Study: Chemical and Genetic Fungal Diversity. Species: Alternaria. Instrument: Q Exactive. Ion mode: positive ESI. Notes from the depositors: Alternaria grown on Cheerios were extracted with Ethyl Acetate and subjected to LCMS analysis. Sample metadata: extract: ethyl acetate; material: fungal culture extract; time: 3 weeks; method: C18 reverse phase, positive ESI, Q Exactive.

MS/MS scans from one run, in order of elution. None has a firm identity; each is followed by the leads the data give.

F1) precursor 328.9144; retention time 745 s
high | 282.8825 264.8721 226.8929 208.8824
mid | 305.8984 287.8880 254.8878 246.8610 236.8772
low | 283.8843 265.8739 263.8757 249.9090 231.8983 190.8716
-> Reads as inorganic or metal-containing ion.

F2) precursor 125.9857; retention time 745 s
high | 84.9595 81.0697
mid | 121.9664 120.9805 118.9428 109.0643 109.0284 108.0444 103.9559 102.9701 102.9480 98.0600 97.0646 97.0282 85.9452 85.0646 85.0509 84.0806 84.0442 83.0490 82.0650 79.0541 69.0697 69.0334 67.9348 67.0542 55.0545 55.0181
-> Formula: undetermined. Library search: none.

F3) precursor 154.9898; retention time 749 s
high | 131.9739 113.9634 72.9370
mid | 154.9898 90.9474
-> Reads as inorganic or metal-containing ion.
